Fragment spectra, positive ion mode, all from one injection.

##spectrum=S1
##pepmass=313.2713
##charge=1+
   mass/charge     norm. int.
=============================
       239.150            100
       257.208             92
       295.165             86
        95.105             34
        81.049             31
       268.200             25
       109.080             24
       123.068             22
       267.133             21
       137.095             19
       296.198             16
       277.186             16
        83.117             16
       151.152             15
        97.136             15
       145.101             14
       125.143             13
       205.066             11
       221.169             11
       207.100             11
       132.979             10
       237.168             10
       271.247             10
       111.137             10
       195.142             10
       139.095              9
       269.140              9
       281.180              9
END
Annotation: Best ion formula, uncertain: C19H37O3+. Much of the strong signal is not assigned to this ion. RT 166 s.

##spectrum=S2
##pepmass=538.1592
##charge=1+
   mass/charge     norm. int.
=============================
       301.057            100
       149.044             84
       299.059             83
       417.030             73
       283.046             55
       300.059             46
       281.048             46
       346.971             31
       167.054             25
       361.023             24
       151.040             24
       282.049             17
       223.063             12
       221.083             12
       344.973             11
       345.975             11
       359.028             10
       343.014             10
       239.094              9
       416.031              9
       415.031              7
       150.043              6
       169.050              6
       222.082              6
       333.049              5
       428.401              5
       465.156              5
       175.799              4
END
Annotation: Low-mass fragments fit 169.050 C9H5N4+, 149.044 C5H9O5+. RT 93 s.

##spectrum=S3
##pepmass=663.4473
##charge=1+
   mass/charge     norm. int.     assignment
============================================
       495.262            100   C30H40O4P+
       551.322             71
       607.384             19
       439.198             10
       132.079              7
       175.191              6
       104.009              6
       477.239              6
       337.755              6
       223.104              6
       635.224              5
       204.850              5
       198.907              5
       353.124              5
       204.814              5
END
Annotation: [M+H]+ of C42H63O4P; probably Tris(2,4-di-tert-butylphenyl)phosphate, CC(C)(C)c1ccc(OP(=O)(Oc2ccc(C(C)(C)C)cc2C(C)(C)C)Oc2ccc(C(C)(C)C)cc2C(C)(C)C)c(C(C)(C)C)c1 or a near isomer. Likely class: Organic phosphoric acids and derivatives. RT 129 s.
Candidates for C42H63O4P [M+H]+, with the chance of each: Tris(2,4-di-tert-butylphenyl)phosphate, CC(C)(C)c1ccc(OP(=O)(Oc2ccc(C(C)(C)C)cc2C(C)(C)C)Oc2ccc(C(C)(C)C)cc2C(C)(C)C)c(C(C)(C)C)c1 (39%) | tris(3,5-ditert-butylphenyl) phosphate, CC(C)(C)c1cc(OP(=O)(Oc2cc(C(C)(C)C)cc(C(C)(C)C)c2)Oc2cc(C(C)(C)C)cc(C(C)(C)C)c2)cc(C(C)(C)C)c1 (4%) | something else (57%)

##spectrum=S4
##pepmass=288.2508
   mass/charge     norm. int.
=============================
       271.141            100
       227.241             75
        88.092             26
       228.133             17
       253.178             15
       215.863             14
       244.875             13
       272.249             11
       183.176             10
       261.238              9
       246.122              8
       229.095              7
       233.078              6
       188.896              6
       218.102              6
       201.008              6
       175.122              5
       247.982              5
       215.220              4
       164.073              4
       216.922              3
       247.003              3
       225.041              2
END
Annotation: Best ion formula, uncertain: C16H34NO3+. Much of the strong signal is not assigned to this ion. RT 108 s.

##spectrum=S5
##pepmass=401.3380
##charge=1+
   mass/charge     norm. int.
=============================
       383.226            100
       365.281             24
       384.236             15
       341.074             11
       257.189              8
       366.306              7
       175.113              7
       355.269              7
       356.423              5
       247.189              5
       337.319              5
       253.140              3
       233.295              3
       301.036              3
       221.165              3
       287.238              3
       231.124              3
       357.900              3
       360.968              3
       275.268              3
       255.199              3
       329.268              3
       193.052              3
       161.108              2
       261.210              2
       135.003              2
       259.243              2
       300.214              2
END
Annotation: Best ion formula, uncertain: C27H45O2+. A better scan would help confirm this. Much of the strong signal is not assigned to this ion. RT 128 s.

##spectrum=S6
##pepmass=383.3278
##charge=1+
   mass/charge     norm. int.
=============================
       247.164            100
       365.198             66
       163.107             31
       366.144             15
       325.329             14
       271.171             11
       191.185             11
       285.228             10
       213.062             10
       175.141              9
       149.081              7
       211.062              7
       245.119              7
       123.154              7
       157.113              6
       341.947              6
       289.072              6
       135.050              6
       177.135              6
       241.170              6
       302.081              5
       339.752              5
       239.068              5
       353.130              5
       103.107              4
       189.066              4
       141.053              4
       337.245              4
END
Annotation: Low-mass fragments fit 163.107 C6H15N2O3+, 149.081 C7H9N4+. RT 127 s.

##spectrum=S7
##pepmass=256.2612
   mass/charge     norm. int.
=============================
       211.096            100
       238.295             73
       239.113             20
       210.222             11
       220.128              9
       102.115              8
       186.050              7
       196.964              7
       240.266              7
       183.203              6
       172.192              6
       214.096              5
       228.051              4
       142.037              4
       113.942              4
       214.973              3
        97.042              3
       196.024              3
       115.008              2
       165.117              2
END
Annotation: Best ion formula, uncertain: C16H34NO+. Much of the strong signal is not assigned to this ion. RT 154 s.

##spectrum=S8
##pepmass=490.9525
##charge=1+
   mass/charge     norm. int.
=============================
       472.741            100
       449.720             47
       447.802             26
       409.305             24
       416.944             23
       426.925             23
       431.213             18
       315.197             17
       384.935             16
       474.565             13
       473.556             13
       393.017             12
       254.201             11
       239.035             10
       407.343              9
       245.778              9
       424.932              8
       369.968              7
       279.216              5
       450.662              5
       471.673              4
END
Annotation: Reads as inorganic or metal-containing ion. RT 14 s.

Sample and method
Organism or sample type: Mus musculus
Material: lung
Method: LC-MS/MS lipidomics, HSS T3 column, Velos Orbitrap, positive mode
Strain: C57BL/6J
Title: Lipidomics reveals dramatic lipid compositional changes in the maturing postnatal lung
Tags: lipidomics, metabolomics, lung, development, proteomics
Accession: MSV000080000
